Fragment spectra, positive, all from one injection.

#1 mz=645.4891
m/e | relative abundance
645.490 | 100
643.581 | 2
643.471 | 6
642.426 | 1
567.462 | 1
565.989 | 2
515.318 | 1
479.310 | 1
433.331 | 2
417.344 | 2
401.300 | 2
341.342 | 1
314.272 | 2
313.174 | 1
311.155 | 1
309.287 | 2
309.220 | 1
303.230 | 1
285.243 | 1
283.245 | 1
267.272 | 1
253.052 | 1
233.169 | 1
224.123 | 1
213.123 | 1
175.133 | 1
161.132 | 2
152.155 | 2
Ion formula probably C34H70NaO9+. This ion alone may not settle the call. Observed at 8.5 min.

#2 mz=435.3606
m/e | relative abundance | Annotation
433.302 | 5 | 
420.383 | 4 | 
347.211 | 12 | 
308.198 | 11 | 
283.072 | 9 | 
276.166 | 3 | 
235.128 | 12 | 
228.994 | 8 | 
216.980 | 7 | 
212.983 | 11 | 
193.079 | 10 | 
164.985 | 15 | 
117.000 | 15 | 
115.109 | 7 | 
109.101 | 13 | C8H13+
98.985 | 100 | H4O4P+
Ion formula probably C24H52O4P+. Observed at 8.9 min.
Possible structures for C24H51O4P [M+H]+ (probability): Tris(2-ethylhexyl)phosphate, CCCCC(CC)COP(=O)(OCC(CC)CCCC)OCC(CC)CCCC (0.43) | none of these (0.57)

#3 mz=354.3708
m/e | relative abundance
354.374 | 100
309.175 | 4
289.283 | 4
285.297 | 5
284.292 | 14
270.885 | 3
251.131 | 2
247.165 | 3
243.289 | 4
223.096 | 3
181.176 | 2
[M+H]+ of C23H47NO; a weak lead is amylamine-C18:0, CCCCCCCCCCCCCCCCCC(=O)NCCCCC or something close to it. Observed at 8.7 min.

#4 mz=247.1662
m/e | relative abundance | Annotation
247.167 | 59 | C12H19N6+ (precursor)
210.094 | 10 | 
206.134 | 12 | 
205.128 | 17 | 
165.106 | 13 | 
161.081 | 15 | C8H9N4+ (loss of C4H10N2)
125.089 | 32 | 
124.088 | 100 | C6H10N3+ (loss of C6H9N3)
Ion formula probably C12H19N6+. This scan alone may not settle the call. Observed at 8.6 min.

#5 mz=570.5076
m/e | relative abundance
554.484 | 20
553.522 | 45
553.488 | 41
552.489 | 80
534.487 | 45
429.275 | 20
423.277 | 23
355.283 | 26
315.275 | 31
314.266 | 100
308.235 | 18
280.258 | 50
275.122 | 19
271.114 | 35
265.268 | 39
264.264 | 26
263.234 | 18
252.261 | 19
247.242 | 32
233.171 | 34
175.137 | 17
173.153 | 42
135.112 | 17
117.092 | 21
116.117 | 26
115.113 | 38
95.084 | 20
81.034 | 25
Ion formula probably C34H68NO5+. Observed at 8.7 min.

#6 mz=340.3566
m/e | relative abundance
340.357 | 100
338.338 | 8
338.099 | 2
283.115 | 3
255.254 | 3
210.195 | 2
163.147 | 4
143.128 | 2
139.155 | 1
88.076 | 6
Ion formula probably C22H46NO+. This scan alone may not settle the call. Observed at 8.6 min.

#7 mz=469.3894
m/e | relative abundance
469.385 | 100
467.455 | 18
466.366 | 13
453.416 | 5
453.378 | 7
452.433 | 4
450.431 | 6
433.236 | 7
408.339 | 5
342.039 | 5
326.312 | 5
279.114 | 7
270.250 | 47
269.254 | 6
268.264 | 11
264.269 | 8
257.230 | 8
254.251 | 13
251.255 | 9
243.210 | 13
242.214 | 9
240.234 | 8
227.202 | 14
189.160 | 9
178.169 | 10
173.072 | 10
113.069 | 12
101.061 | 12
Ion formula probably C26H54NaO5+. This ion alone may not settle the call. Observed at 8.6 min.

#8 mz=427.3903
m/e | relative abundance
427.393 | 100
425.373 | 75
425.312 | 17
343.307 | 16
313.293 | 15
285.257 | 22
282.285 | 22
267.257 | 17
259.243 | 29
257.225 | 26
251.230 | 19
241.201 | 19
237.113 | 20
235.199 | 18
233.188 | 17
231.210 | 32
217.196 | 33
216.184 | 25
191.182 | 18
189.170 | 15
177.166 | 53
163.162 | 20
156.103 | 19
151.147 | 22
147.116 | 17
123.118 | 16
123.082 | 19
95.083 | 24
Composition C30H51O+; not identified further. This scan alone may not settle the call. Much of the strong signal is not assigned to this ion. Observed at 8.7 min.

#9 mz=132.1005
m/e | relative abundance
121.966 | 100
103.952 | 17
Ion formula probably C6H14NO2+. This scan alone may not settle the call. Much of the strong signal is not assigned to this ion. Observed at 8.8 min.

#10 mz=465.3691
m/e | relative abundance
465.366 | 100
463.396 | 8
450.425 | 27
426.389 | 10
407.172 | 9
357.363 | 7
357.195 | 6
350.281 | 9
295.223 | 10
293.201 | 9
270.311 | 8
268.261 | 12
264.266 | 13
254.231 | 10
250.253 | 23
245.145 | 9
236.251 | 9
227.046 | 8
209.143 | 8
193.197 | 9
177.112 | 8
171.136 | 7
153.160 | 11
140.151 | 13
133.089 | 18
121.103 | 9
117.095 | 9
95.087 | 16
Ion formula probably C30H50NaO2+. This ion alone may not settle the call. Much of the strong signal is not assigned to this ion. Observed at 8.6 min.

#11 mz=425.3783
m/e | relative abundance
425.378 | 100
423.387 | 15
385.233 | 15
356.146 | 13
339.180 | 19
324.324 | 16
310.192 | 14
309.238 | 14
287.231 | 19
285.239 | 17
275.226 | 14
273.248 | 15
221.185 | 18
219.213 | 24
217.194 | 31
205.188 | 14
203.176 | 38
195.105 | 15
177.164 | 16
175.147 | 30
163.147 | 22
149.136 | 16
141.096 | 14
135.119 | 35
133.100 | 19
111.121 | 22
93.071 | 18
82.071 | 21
Composition C30H49O+; not identified further. This scan alone may not settle the call. Much of the strong signal is not assigned to this ion. Observed at 8.6 min.

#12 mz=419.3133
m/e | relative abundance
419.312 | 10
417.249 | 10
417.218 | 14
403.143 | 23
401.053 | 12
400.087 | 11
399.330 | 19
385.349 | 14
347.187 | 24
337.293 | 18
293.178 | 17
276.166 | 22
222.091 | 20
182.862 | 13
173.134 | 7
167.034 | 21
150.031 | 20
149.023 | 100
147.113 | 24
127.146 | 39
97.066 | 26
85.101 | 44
Ion C26H43O4+, likely [M+H]+ of C26H42O4; structure open. Much of the strong signal is not assigned to this ion. Observed at 8.8 min.

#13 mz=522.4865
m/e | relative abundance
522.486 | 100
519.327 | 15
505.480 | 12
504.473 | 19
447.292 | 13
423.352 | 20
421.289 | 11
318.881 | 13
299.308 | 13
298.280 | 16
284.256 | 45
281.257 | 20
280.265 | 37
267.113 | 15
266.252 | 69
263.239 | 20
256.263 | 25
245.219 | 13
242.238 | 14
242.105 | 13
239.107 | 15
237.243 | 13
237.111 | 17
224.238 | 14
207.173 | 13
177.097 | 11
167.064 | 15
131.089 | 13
Composition C33H64NO3+; not identified further. This scan alone may not settle the call. Observed at 8.7 min.

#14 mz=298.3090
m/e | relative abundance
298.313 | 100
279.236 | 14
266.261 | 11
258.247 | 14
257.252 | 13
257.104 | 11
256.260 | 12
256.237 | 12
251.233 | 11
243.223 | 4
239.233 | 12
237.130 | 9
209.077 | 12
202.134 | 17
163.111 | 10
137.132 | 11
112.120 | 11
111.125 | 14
Composition C19H40NO+; not identified further. This scan alone may not settle the call. Observed at 8.6 min.

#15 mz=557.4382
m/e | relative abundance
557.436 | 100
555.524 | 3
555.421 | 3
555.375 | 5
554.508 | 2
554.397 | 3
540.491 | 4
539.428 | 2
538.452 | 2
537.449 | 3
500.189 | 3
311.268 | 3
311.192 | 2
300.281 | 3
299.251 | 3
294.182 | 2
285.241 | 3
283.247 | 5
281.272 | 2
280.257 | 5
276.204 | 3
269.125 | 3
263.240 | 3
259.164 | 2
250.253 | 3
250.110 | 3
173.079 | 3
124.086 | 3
Ion formula probably C30H62NaO7+. This ion alone may not settle the call. Observed at 8.6 min.

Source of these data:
Organism or sample type: Homo sapiens
Mass spectrometer: maXis
Preparation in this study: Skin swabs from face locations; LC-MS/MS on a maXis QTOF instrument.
Sample: treatment: Colgate facial cleanser; time: day 14, 4 hours after use; material: facial skin swab
Study: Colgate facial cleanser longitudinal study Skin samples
